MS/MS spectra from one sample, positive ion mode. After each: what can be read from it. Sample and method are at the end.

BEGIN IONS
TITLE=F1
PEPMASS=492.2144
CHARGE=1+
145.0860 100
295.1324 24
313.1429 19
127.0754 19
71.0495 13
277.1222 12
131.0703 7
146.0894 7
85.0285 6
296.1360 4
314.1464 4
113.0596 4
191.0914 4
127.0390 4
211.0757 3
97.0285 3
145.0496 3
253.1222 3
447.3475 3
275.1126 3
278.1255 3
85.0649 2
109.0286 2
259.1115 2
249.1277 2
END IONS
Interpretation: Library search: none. No confident formula. Small ions: 145.0860 C7H13O3+, 131.0703 C6H11O3+, 127.0754 C7H11O2+, 85.0285 C4H5O2+, 71.0495 C4H7O+. RT 2.2 min.

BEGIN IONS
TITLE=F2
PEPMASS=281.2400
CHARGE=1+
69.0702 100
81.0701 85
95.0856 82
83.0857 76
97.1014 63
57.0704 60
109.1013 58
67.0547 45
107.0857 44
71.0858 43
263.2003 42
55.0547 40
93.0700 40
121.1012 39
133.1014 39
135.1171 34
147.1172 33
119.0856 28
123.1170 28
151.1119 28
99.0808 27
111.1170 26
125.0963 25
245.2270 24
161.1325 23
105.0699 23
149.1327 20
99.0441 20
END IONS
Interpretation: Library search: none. No confident formula. Small ions: 81.0701 C6H9+, 71.0858 C5H11+, 69.0702 C5H9+, 67.0547 C5H7+, 57.0704 C4H9+, 55.0547 C4H7+. RT 3.8 min.

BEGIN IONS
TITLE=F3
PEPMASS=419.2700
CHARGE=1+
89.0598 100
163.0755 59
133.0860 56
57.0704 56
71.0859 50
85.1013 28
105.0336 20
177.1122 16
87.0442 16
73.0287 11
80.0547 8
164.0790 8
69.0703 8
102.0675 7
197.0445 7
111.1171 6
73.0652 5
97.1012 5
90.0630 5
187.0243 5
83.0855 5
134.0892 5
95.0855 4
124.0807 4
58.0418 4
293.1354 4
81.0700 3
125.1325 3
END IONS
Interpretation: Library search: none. No confident formula. Small ions: 133.0860 C6H13O3+, 111.1171 C8H15+, 97.1012 C7H13+, 89.0598 C4H9O2+, 87.0442 C4H7O2+, 85.1013 C6H13+, 73.0652 C4H9O+, 73.0287 C3H5O2+, 71.0859 C5H11+, 69.0703 C5H9+, 57.0704 C4H9+. Commonly read as 133.0860 (polyethylene glycol unit), 89.0598 (polyethylene glycol unit), though other structures fit. RT 4.5 min.

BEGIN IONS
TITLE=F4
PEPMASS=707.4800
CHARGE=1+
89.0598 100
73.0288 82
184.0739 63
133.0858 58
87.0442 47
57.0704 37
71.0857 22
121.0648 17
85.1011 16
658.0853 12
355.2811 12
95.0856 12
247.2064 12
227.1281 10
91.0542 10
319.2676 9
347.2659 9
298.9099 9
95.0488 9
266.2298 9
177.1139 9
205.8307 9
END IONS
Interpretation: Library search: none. No confident formula. Small ions: 133.0858 C6H13O3+, 121.0648 C8H9O+, 95.0856 C7H11+, 91.0542 C7H7+, 89.0598 C4H9O2+, 87.0442 C4H7O2+, 85.1011 C6H13+, 73.0288 C3H5O2+, 71.0857 C5H11+, 57.0704 C4H9+. Commonly read as 133.0858 (polyethylene glycol unit), 89.0598 (polyethylene glycol unit), though other structures fit. RT 4.8 min.

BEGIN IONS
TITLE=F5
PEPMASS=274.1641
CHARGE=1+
86.0602 100
179.1069 55 C11H15O2+ loss of C2H9NO3
133.1014 46 C10H13+
99.0441 42 C5H7O2+
119.0856 38 C9H11+
181.0498 25
197.1171 25 C11H17O3+ loss of C2H7NO2
237.1604 24
107.0856 21 C8H11+
95.0855 21 C7H11+
137.0961 19 C9H13O+
135.0805 19 C9H11O+
161.0960 19 C11H13O+
93.0699 18 C7H9+
203.0590 18
121.0650 18 C8H9O+
151.1118 17 C10H15O+
81.0700 16 C6H9+
71.0495 16 C4H7O+
147.1171 15 C11H15+
85.0648 15 C5H9O+
109.1014 15 C8H13+
99.0806 15 C6H11O+
107.0492 14 C7H7O+
145.1014 14 C11H13+
123.0806 13 C8H11O+
153.0915 13 C9H13O2+
125.0963 13 C8H13O+
END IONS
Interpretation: Ion formula probably C13H24NO5+. This scan alone may not settle the call. Estimated probability 0.58. RT 2.3 min.

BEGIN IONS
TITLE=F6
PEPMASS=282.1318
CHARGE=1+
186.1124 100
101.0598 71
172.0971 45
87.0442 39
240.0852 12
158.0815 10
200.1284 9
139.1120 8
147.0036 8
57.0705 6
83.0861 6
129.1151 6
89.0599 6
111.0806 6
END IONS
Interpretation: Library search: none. No confident formula. Neutral losses: C3H6 to 240.0852. Small ions: 172.0971 C8H14NO3+, 158.0815 C7H12NO3+, 139.1120 C9H15O+, 111.0806 C7H11O+, 101.0598 C5H9O2+, 89.0599 C4H9O2+, 87.0442 C4H7O2+, 83.0861 C6H11+, 57.0705 C4H9+. RT 6.7 min.

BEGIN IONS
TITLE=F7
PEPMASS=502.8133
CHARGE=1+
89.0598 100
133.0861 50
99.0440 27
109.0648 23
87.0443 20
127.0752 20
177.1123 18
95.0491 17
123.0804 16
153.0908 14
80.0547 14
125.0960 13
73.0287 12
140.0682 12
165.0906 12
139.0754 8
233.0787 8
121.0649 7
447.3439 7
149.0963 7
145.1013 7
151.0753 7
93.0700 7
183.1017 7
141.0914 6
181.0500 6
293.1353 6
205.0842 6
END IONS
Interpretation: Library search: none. No confident formula. Small ions: 149.0963 C10H13O+, 145.1013 C11H13+, 141.0914 C8H13O2+, 133.0861 C6H13O3+, 127.0752 C7H11O2+, 125.0960 C8H13O+, 123.0804 C8H11O+, 121.0649 C8H9O+, 109.0648 C7H9O+, 99.0440 C5H7O2+, 95.0491 C6H7O+, 93.0700 C7H9+, 89.0598 C4H9O2+, 87.0443 C4H7O2+, 73.0287 C3H5O2+. Commonly read as 133.0861 (polyethylene glycol unit), 89.0598 (polyethylene glycol unit), though other structures fit. RT 2.4 min.

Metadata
Organism: Homo sapiens
Instrument: Q Exactive
Time: day 3
Material: oral cavity swab
Extract: ethanol-water (9:1)
Method: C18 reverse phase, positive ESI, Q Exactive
Tags: SEED, untargeted metabolomics, fecal
Repository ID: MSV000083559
